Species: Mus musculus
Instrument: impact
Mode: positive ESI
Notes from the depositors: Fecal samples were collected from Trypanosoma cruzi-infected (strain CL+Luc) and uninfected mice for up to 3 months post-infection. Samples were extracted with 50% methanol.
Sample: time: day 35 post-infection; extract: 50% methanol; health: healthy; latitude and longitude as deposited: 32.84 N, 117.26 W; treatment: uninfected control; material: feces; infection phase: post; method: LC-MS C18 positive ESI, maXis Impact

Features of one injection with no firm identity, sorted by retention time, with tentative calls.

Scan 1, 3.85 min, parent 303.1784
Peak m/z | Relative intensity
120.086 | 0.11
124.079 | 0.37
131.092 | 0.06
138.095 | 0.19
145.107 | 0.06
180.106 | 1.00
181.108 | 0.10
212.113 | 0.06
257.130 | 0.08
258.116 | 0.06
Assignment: Tentative composition C11H23N6O4+. The call may need more than this one scan. Much of the strong signal is not assigned to this ion.

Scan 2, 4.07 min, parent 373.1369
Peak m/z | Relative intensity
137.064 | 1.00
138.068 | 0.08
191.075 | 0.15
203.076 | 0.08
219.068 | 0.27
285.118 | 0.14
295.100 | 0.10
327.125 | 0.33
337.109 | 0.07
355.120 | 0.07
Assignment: Likely calcium adduct ion: CaC12H29O10+. (p = 0.51)

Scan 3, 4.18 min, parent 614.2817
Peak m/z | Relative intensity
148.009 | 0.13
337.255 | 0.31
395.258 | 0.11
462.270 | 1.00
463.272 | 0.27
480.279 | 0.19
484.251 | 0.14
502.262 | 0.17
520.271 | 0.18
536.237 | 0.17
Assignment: Neutral losses: C6H6 to 536.237. Tentative composition C33H41N3NaO7+. This ion alone may not settle the call. (p = 0.65)

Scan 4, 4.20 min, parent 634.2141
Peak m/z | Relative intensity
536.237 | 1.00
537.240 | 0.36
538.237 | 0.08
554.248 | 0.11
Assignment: Neutral losses: HPO3 to 554.248, H3PO4 to 536.237. No formula scored well. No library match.

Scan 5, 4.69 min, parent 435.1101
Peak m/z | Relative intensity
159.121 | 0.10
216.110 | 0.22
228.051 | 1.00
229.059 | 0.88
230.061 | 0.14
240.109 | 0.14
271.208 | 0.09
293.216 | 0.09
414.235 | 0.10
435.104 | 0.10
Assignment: No formula scored well. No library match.

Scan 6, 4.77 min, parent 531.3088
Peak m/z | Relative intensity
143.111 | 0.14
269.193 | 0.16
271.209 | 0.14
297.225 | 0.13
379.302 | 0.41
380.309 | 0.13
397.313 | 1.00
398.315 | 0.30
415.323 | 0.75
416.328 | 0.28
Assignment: Tentative composition C27H48O8P+. This scan alone may not settle the call.

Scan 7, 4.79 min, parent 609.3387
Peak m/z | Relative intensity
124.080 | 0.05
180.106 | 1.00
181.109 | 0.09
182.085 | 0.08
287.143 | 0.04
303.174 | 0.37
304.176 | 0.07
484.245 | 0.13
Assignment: C33H45N4O7+; most likely C33H44N4O7 as [M+H]+. No structure assigned.

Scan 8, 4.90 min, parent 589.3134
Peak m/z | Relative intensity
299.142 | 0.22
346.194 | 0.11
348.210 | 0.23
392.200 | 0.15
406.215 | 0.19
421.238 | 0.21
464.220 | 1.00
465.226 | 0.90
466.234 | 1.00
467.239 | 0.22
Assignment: Tentative formulas, best first: C31H45N2O9+ (score 0.12, explains 100%). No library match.

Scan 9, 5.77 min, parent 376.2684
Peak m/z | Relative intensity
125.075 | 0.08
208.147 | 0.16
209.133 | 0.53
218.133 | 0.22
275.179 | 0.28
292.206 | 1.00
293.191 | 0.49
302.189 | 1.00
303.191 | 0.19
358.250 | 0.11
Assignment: Tentative formulas, best first: C26H34NO+ (score 0.16, explains 52%). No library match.

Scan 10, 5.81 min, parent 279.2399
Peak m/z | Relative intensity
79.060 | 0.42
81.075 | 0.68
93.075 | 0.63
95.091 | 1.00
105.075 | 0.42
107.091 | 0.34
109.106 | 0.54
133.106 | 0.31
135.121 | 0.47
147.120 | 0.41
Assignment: No formula scored well. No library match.

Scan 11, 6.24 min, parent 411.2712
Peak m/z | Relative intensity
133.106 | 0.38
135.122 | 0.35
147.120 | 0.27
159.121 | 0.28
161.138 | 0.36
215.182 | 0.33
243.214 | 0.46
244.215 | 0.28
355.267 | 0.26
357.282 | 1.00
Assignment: No formula scored well. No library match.

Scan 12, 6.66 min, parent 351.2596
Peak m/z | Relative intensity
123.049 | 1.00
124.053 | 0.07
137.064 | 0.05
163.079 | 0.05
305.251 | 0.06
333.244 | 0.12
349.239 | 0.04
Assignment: Tentative formulas, best first: C18H39O4S+ (score 0.15, explains 63%). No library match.

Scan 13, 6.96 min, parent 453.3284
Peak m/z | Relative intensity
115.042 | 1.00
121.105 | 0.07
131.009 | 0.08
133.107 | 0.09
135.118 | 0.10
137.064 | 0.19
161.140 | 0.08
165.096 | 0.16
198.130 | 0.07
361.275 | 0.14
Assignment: Fragments with one fitting formula: 161.140 C6H17N4O+, 135.118 C10H15+. No formula scored well. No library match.

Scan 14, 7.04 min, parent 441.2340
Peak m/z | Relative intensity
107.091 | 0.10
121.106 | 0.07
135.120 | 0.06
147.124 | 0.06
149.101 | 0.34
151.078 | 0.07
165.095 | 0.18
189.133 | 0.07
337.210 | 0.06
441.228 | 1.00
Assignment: Fragments with one fitting formula: 147.124 C5H15N4O+. No formula scored well. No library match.

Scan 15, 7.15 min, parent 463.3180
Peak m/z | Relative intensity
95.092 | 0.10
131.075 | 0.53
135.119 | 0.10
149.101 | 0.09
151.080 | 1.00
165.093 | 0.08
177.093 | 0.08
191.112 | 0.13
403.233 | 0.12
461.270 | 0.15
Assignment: Fragments with one fitting formula: 135.119 C10H15+. No formula scored well. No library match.

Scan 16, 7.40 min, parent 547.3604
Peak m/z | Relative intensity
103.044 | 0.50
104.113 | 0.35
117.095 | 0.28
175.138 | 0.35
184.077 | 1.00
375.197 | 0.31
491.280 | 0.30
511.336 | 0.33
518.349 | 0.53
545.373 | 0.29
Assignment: Neutral losses: 2 H2O to 511.336. No formula scored well. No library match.

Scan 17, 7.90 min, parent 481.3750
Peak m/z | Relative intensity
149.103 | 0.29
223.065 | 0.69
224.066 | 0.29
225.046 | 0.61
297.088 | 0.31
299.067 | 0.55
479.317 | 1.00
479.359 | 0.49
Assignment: Likely siloxane background ion. (p = 0.95)

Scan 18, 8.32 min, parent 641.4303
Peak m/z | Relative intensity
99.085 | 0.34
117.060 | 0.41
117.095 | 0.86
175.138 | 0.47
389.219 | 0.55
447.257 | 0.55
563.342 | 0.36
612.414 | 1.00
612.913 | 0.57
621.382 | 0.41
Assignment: No formula scored well. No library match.

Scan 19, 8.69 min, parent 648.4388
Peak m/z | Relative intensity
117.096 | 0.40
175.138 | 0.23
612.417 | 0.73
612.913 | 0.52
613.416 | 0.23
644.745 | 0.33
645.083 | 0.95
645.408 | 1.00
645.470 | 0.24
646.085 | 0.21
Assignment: Neutral losses: 2 H2O to 612.417. Tentative composition C33H62NO11+. The call may need more than this one scan.

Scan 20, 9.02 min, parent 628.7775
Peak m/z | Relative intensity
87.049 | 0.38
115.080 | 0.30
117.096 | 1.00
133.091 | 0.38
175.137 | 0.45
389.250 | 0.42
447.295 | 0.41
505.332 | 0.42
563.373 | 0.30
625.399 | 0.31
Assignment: Likely siloxane background ion. This scan alone may not settle the call. (p = 0.93)

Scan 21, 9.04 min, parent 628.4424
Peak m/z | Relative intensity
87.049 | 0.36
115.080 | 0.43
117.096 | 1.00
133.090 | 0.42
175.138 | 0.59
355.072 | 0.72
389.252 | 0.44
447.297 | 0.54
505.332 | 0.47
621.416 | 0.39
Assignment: Likely siloxane background ion. This scan alone may not settle the call. (p = 0.93)

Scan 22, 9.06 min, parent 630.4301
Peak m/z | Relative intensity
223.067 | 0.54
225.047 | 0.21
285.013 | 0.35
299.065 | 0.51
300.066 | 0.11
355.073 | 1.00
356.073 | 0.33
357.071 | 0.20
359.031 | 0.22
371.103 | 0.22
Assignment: Likely siloxane background ion. (p = 0.95)

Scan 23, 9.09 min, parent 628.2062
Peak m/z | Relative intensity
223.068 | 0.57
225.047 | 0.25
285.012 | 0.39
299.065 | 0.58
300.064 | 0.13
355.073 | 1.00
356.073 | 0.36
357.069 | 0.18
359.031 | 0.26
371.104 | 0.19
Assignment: Likely siloxane background ion. (p = 0.95)

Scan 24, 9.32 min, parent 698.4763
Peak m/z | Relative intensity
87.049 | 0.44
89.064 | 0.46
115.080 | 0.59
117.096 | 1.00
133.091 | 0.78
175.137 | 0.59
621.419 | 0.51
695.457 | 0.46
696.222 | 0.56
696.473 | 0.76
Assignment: Tentative composition C34H68NO13+. The call may need more than this one scan.

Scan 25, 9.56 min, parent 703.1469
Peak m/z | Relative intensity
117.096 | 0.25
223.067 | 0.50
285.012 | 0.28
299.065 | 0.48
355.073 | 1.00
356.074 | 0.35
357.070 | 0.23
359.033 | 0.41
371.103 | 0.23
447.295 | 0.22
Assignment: Likely siloxane background ion. (p = 0.95)

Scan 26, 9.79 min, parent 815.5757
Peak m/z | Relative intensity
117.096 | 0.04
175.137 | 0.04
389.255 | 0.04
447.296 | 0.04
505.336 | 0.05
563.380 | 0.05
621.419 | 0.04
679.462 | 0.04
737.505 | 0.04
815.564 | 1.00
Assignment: No formula scored well. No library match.

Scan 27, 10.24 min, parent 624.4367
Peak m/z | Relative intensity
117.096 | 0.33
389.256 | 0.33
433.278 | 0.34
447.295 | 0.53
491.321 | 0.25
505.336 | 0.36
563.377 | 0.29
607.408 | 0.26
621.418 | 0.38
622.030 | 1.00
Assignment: Neutral losses: NH3 to 607.408. No formula scored well. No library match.

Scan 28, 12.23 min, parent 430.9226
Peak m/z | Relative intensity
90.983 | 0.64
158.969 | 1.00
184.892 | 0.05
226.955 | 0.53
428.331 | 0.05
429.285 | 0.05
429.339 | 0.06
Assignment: Likely inorganic or metal-containing ion. This scan alone may not settle the call. (p = 0.62)

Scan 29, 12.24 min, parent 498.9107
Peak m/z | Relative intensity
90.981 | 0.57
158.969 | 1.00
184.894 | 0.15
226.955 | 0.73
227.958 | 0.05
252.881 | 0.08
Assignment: Likely inorganic or metal-containing ion. (p = 0.80)

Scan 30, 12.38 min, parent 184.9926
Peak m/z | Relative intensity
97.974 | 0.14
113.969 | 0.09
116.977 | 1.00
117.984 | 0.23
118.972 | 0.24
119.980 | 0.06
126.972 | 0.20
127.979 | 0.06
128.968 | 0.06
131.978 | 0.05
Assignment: Likely inorganic or metal-containing ion. (p = 0.80)

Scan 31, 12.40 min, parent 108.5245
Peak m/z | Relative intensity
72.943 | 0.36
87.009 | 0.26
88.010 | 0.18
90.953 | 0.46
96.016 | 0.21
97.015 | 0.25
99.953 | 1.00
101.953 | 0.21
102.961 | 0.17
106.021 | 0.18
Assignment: Likely inorganic or metal-containing ion. (p = 0.80)

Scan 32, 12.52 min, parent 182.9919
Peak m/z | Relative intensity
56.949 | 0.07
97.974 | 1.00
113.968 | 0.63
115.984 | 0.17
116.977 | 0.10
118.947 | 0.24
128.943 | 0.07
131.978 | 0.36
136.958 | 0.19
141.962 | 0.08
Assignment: Likely inorganic or metal-containing ion. (p = 0.80)
